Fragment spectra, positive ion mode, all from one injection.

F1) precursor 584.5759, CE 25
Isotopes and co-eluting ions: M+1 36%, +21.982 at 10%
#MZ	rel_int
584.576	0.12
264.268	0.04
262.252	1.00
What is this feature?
Ion formula probably C40H74NO+. This ion alone may not settle the call. tR 13.2 min.
Fragment ions: 262.252 = C18H32N+; 584.576 = precursor

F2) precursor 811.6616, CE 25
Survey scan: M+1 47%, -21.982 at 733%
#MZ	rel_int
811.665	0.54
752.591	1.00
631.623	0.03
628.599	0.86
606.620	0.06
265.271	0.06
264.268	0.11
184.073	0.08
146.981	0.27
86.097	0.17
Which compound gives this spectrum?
Likely the lipid SM 40:0;O2 (C45H93N2O6P, [M+Na]+). tR 13.2 min.
Fragment ions: 86.097 = C5H12N+; 146.981 = C2H5NaO4P+; 264.268 = C18H34N+; 606.620 = C40H80NO2+; 628.599 = C40H79NNaO2+ loss of C5H14NO4P; 752.591 = C42H84NNaO6P+ loss of C3H9N; 811.665 = precursor

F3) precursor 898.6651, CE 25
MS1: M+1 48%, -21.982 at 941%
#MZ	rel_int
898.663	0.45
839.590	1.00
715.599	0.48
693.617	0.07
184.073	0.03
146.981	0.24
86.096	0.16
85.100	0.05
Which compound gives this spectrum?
Tentatively the lipid PC O-44:6 (C52H94NO7P, [M+Na]+). tR 13.2 min.
Fragment ions: 85.100 = C6H13+; 86.096 = C5H12N+; 146.981 = C2H5NaO4P+; 839.590 = C49H85NaO7P+ loss of C3H9N; 898.663 = precursor

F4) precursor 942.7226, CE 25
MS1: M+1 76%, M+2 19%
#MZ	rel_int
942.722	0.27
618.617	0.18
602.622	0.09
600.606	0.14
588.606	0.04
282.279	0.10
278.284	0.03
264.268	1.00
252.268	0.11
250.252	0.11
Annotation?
Likely the lipid Hex2Cer 41:1;O2 (C53H101NO13, [M+H-H2O]+). tR 13.2 min.
Fragment ions: 250.252 = C17H32N+; 252.268 = C17H34N+; 264.268 = C18H34N+; 282.279 = C18H36NO+; 600.606 = C41H78NO+; 602.622 = C41H80NO+; 618.617 = C41H80NO2+; 942.722 = precursor

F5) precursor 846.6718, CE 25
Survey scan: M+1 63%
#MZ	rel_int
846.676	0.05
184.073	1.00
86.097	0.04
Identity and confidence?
Ion formula probably C49H94NNaO6P+. This ion alone may not settle the call. tR 13.2 min.

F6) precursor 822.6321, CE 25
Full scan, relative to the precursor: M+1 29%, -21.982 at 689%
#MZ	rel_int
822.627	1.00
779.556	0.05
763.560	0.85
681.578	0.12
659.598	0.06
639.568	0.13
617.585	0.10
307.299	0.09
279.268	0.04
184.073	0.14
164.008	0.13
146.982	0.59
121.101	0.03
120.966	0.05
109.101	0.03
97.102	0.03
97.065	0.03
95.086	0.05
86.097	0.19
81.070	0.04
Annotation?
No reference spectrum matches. No confident formula. Precursor loses C3H9N to 763.560. Fragments with one fitting formula: 95.086 C7H11+, 86.097 C5H12N+. tR 13.2 min.

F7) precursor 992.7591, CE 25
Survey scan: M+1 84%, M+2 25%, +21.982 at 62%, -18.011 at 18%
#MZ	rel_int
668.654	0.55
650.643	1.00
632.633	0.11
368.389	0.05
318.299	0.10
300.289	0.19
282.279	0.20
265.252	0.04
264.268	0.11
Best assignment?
C54H106NO14+; most likely C54H105NO14 as [M+H]+. No structure assigned. Likely class: Sphingolipids. tR 13.3 min.
Fragment ions: 264.268 = C18H34N+; 282.279 = C18H36NO+; 300.289 = C18H38NO2+; 368.389 = C24H50NO+; 632.633 = C42H82NO2+; 650.643 = C42H84NO3+; 668.654 = C42H86NO4+

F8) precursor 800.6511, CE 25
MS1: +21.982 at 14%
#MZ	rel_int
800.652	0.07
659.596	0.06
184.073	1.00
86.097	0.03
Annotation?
Likely the lipid PC O-38:2 (C46H90NO7P, [M+H]+). tR 13.3 min.
Fragment ions: 184.073 = C5H15NO4P+; 659.596 = C43H79O4+ loss of C3H12NO3P; 800.652 = precursor

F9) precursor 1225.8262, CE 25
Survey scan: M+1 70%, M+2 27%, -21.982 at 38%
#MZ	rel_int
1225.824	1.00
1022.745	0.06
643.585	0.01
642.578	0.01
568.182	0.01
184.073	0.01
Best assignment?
[M+Na]+ of C64H118N2O18; a weak lead is CCCCCCCCC=CCCCCCCCCCCCCCCCC(=O)NC(COC1OC(CO)C(OC2OC(CO)C(O)C(OC3OC(CO)C(O)C(O)C3NC(C)=O)C2O)C(O)C1O)C(O)C=CCCCCCCCCCCCCC or something close to it. tR 13.3 min.
Fragment ions: 184.073 = C10H11NNaO+; 1225.824 = precursor

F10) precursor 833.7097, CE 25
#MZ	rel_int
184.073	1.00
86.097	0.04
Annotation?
C47H98N2O7P+; most likely C47H97N2O7P as [M+H]+. No structure assigned. The spectrum may be mixed. tR 13.3 min.
Fragment ions: 86.097 = C5H12N+; 184.073 = C5H15NO4P+

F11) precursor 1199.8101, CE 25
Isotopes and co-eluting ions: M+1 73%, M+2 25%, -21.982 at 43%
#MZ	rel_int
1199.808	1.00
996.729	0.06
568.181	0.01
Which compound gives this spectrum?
[M+Na]+ of C62H116N2O18; a weak lead is CCCCCCCCCCCCCC=CC(O)C(COC1OC(CO)C(OC2OC(CO)C(O)C(OC3OC(CO)C(O)C(O)C3NC(C)=O)C2O)C(O)C1O)NC(=O)CCCCCCCCCCCCCCCCCCCCCCC or something close to it. tR 13.3 min.
Fragment ions: 996.729 = C60H100O11+•; 1199.808 = precursor

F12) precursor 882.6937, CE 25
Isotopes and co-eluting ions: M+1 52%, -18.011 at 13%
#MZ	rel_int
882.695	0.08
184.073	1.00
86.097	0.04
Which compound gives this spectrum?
Ion formula probably C51H97NO8P+. Likely class: Glycerophospholipids. tR 13.3 min.
Fragment ions: 86.097 = C5H12N+; 184.073 = C5H15NO4P+; 882.695 = precursor

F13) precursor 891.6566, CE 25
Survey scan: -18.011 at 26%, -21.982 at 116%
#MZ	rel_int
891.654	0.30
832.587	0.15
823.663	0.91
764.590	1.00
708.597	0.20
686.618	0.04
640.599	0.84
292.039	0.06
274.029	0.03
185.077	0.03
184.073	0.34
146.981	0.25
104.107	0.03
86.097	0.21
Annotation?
Ion formula probably C51H92N2O8P+. This ion alone may not settle the call. tR 13.3 min.

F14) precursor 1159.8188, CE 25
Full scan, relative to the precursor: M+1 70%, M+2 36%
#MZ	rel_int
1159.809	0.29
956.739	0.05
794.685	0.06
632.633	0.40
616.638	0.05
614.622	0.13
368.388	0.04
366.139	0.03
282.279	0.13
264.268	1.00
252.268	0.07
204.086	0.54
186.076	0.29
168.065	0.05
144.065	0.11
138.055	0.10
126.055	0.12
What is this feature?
Ion formula probably C62H115N2O17+. tR 13.3 min.
Fragment ions: 126.055 = C6H8NO2+; 138.055 = C7H8NO2+; 144.065 = C6H10NO3+; 168.065 = C8H10NO3+; 186.076 = C8H12NO4+; 204.086 = C8H14NO5+; 252.268 = C17H34N+; 264.268 = C18H34N+; 282.279 = C18H36NO+; 794.685 = C48H92NO7+; 956.739 = C54H102NO12+; 1159.809 = precursor

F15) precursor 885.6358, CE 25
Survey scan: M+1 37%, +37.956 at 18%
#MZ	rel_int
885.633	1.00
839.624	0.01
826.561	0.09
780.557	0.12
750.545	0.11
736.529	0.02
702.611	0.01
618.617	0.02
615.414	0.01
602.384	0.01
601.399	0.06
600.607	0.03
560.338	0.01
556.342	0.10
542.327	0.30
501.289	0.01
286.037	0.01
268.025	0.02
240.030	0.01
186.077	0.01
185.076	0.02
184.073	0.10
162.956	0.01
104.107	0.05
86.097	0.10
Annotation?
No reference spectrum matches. No confident formula. Fragments with one fitting formula: 104.107 C5H14NO+, 86.097 C5H12N+. Possible markers: 104.107 (choline). tR 13.3 min.

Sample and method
Organism or sample type: Homo sapiens
MS platform: ABI Sciex 6600 TripleTOF
Sample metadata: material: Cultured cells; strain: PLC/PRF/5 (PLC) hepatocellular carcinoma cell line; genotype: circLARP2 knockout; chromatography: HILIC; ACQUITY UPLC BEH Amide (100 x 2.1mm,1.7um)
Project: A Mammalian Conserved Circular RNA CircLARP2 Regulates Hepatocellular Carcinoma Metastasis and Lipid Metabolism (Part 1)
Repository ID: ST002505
